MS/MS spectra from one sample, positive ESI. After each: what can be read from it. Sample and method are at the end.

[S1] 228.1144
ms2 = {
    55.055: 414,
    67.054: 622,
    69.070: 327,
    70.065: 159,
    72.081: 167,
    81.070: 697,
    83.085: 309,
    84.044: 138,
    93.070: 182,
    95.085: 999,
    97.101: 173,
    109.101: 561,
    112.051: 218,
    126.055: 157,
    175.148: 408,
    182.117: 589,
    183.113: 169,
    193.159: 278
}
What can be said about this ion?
Low-mass fragments fit 109.101 C8H13+, 97.101 C7H13+, 95.085 C7H11+, 93.070 C7H9+, 84.044 C4H6NO+, 83.085 C6H11+, 81.070 C6H9+, 72.081 C4H10N+, 70.065 C4H8N+, 69.070 C5H9+, 67.054 C5H7+, 55.055 C4H7+. No formula scored well. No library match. Elutes at 159 s.

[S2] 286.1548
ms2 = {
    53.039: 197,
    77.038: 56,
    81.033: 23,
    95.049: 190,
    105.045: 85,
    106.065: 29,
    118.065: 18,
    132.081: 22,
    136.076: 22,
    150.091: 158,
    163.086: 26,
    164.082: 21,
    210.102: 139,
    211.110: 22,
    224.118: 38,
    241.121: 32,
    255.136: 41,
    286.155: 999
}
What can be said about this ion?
[M+H]+ of C16H19N3O2, probably 2-[N-(2-hydroxyethyl)-4-phenyldiazenylanilino]ethanol, OCCN(CCO)c1ccc(N=Nc2ccccc2)cc1. Elutes at 159 s.
Fragment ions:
286.155 C16H20N3O2+ (precursor)
255.136 C15H17N3O+•
241.121 C14H15N3O+•
224.118 C14H14N3+
211.110 C13H13N3+•
210.102 C13H12N3+
164.082 C8H10N3O+
163.086 C9H11N2O+
150.091 C9H12NO+
136.076 C8H10NO+
132.081 C9H10N+
118.065 C8H8N+
106.065 C7H8N+
105.045 C6H5N2+ from *N=Nc1ccccc1
95.049 C6H7O+
81.033 C5H5O+
77.038 C6H5+ phenyl
53.039 C4H5+
Ranked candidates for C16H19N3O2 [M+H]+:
2-[N-(2-hydroxyethyl)-4-phenyldiazenylanilino]ethanol, OCCN(CCO)c1ccc(N=Nc2ccccc2)cc1: 0.79
something else: 0.21

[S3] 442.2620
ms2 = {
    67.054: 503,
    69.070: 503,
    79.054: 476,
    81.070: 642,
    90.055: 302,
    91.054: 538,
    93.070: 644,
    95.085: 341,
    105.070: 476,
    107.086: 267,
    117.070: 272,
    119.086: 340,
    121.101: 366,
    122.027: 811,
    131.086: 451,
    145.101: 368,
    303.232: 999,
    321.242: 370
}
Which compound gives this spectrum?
C23H40NO5S+; most likely C23H39NO5S as [M+H]+. No structure assigned. Elutes at 160 s.
Fragment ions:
321.242 C20H33O3+
303.232 C20H31O2+
145.101 C11H13+
131.086 C10H11+
122.027 C3H8NO2S+
121.101 C9H13+
119.086 C9H11+
117.070 C9H9+
107.086 C8H11+
105.070 C8H9+
95.085 C7H11+
93.070 C7H9+
91.054 C7H7+
90.055 C3H8NO2+
81.070 C6H9+
79.054 C6H7+
69.070 C5H9+
67.054 C5H7+
Ranked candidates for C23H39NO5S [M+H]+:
CCCCCC=CCC(O)C(CC=CCC=CCCCC(=O)O)SCC(N)C(=O)O (in silico): 0.14
Leukotriene E3, CCCCCCCCC=CC=CC=CC(SCC(N)C(=O)O)C(O)CCCC(=O)O: 0.13
something else: 0.73

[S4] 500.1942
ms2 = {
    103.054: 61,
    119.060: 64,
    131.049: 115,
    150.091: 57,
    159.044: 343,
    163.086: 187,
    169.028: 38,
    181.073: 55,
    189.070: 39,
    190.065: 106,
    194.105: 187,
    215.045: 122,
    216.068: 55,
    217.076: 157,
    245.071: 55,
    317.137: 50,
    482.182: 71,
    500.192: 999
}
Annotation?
Ion formula probably C27H26N5O5+. Elutes at 167 s.
Fragment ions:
500.192 C27H26N5O5+ (precursor)
482.182 C27H24N5O4+
317.137 C16H19N3O4+•
245.071 C16H9N2O+
217.076 C15H9N2+
216.068 C15H8N2+•
215.045 C11H7N2O3+
194.105 C10H14N2O2+•
190.065 C14H8N+
189.070 C15H9+
181.073 C9H11NO3+•
163.086 C9H11N2O+
159.044 C10H7O2+
150.091 C9H12NO+
131.049 C9H7O+
119.060 C7H7N2+
103.054 C8H7+
Ranked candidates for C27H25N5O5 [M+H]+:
O=C(O)c1cc2ccccc2c(N=Nc2ccc(N=Nc3ccc(N(CCO)CCO)cc3)cc2)c1O: 0.23
something else: 0.77

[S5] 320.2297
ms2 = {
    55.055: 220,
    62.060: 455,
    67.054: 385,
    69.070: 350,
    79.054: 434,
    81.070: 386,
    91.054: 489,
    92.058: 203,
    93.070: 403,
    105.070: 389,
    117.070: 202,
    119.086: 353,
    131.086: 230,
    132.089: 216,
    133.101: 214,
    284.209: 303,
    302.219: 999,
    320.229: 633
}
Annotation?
The ion is C20H31O3+. The selected precursor is its M+1 isotope peak. Elutes at 168 s.

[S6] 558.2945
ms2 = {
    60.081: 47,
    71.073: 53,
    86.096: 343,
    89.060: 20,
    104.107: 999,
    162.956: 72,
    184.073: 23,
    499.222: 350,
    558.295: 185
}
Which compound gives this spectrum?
A weak lead: LPC 18:2, C26H50NO7P, [M+K]+. Elutes at 175 s.
Fragment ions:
558.295 C26H50KNO7P+ (precursor)
499.222 C23H41KO7P+
162.956 C2H5KO4P+
104.107 C5H14NO+
86.096 C5H12N+
60.081 C3H10N+

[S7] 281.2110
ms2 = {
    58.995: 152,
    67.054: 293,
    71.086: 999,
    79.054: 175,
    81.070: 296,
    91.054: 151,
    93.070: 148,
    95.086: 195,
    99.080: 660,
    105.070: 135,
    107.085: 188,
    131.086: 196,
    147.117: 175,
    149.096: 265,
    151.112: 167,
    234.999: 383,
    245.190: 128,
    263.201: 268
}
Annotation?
A weak lead: FA 17:3;O, C17H28O3, [M+H]+. Elutes at 178 s.
Fragment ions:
263.201 C17H27O2+
245.190 C17H25O+
151.112 C10H15O+
149.096 C10H13O+
147.117 C11H15+
131.086 C10H11+
107.085 C8H11+
105.070 C8H9+
99.080 C6H11O+
95.086 C7H11+
93.070 C7H9+
91.054 C7H7+
81.070 C6H9+
79.054 C6H7+
71.086 C5H11+
67.054 C5H7+

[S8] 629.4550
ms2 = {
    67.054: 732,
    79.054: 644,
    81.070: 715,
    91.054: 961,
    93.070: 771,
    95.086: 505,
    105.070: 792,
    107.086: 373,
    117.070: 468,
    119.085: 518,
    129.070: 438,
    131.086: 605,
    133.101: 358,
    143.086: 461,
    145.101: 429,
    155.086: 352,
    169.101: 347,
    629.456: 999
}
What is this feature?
Formula candidates: C42H61O4+ (score 0.62, explains 100%). Top candidate: [M+H]+ of C42H60O4. If C42H61O4+: fragments: 169.101 C13H13+, 155.086 C12H11+, 145.101 C11H13+, 143.086 C11H11+, 133.101 C10H13+, 131.086 C10H11+, 129.070 C10H9+, 119.085 C9H11+, 117.070 C9H9+, 107.086 C8H11+, 105.070 C8H9+, 95.086 C7H11+, 93.070 C7H9+, 91.054 C7H7+, 81.070 C6H9+, 79.054 C6H7+, 67.054 C5H7+. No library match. Elutes at 181 s.

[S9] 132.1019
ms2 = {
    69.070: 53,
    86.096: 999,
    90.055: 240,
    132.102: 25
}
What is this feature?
Tentatively Leucine, CC(C)CC(N)C(=O)O or a related isomer (C6H13NO2, [M+H]+). Likely class: Carboxylic acids and derivatives. Elutes at 202 s.
Fragment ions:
132.102 C6H14NO2+ (precursor)
90.055 C3H8NO2+
86.096 C5H12N+
69.070 C5H9+
Ranked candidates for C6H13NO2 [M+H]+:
Leucine, CC(C)CC(N)C(=O)O: 0.55
Isoleucine, CCC(C)C(N)C(=O)O: 0.06
something else: 0.39

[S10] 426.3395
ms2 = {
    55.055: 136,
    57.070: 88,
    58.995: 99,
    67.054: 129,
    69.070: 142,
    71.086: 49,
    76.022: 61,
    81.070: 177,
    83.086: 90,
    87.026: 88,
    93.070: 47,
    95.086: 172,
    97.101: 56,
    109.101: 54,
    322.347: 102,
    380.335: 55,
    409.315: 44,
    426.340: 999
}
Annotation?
Losses from the precursor: CH2O2 to 380.335. Formula candidates: C25H48NO2S+ (score 0.66, explains 93%). Top candidate: [M+H]+ of C25H47NO2S. If C25H48NO2S+: fragments: 409.315 C25H45O2S+, 380.335 C24H46NS+, 322.347 C22H44N+, 109.101 C8H13+, 97.101 C7H13+, 95.086 C7H11+, 93.070 C7H9+, 87.026 C4H7S+, 83.086 C6H11+, 81.070 C6H9+, 76.022 C2H6NS+, 71.086 C5H11+, 69.070 C5H9+, 67.054 C5H7+, 58.995 C2H3S+, 57.070 C4H9+, 55.055 C4H7+. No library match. Elutes at 215 s.

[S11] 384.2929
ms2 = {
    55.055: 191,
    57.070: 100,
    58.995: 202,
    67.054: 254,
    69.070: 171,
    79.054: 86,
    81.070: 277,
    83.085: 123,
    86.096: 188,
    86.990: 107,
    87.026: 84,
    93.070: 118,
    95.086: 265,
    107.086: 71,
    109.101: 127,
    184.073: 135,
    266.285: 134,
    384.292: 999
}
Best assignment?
Formula candidates: C22H42NO2S+ (score 0.89, explains 95%). Top candidate: [M+H]+ of C22H41NO2S. If C22H42NO2S+: peaks explained: 266.285 C18H36N+, 109.101 C8H13+, 107.086 C8H11+, 95.086 C7H11+, 93.070 C7H9+, 87.026 C4H7S+, 86.990 C3H3OS+, 86.096 C5H12N+, 83.085 C6H11+, 81.070 C6H9+, 79.054 C6H7+, 69.070 C5H9+, 67.054 C5H7+, 58.995 C2H3S+, 57.070 C4H9+, 55.055 C4H7+. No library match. Elutes at 218 s.

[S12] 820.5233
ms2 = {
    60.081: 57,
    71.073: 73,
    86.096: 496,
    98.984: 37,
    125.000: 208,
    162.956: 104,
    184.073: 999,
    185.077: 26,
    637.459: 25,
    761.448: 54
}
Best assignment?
Low-mass fragments fit 86.096 C5H12N+, 60.081 C3H10N+. No formula scored well. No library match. Elutes at 232 s.

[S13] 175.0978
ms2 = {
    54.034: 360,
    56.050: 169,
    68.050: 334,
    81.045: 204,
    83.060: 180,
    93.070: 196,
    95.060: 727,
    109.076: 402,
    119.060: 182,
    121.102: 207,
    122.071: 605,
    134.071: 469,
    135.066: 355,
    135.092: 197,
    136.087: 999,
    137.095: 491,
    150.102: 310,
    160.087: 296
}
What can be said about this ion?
The ion is C9H11N4+. This scan alone may not settle the call. Elutes at 232 s.
Fragment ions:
136.087 C7H10N3+
135.092 C8H11N2+
135.066 C6H7N4+
134.071 C7H8N3+
122.071 C6H8N3+
119.060 C7H7N2+
109.076 C6H9N2+
95.060 C5H7N2+
93.070 C7H9+
83.060 C4H7N2+
81.045 C4H5N2+
68.050 C4H6N+
56.050 C3H6N+
54.034 C3H4N+

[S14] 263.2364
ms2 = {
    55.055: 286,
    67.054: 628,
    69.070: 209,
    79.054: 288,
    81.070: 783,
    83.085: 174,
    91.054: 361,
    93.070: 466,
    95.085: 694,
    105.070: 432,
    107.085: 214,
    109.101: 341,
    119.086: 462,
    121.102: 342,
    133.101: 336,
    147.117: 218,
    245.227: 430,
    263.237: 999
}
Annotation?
The ion is C18H31O+. Likely class: Fatty Acyls. Elutes at 240 s.
Fragment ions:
263.237 C18H31O+ (precursor)
245.227 C18H29+
147.117 C11H15+
133.101 C10H13+
121.102 C9H13+
119.086 C9H11+
109.101 C8H13+
107.085 C8H11+
105.070 C8H9+
95.085 C7H11+
93.070 C7H9+
91.054 C7H7+
83.085 C6H11+
81.070 C6H9+
79.054 C6H7+
69.070 C5H9+
67.054 C5H7+
55.055 C4H7+

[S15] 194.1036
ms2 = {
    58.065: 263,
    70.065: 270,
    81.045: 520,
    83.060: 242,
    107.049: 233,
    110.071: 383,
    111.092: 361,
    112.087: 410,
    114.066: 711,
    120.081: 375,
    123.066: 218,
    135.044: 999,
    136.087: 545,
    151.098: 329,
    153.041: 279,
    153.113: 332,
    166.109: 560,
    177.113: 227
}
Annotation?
Ion formula probably C8H12N5O+. This ion alone may not settle the call. Elutes at 249 s.
Fragment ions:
166.109 C7H12N5+
151.098 C7H11N4+
136.087 C7H10N3+
123.066 C5H7N4+
114.066 C4H8N3O+
112.087 C5H10N3+
111.092 C6H11N2+
110.071 C5H8N3+
83.060 C4H7N2+
81.045 C4H5N2+
70.065 C4H8N+
58.065 C3H8N+

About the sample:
Source: Mus musculus
Instrument: Q Exactive
Study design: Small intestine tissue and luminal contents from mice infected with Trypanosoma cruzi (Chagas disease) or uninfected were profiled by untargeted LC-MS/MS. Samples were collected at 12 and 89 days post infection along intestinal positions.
Sample: material: small intestine tissue; time: 89 days post infection; health: healthy; treatment: uninfected control; method: C8 reverse phase, positive mode, Q Exactive ddMS2; distance from anus: 35 cm; setting: jejunum
Study: Mice GIMap Small-Intestine Positive
MassIVE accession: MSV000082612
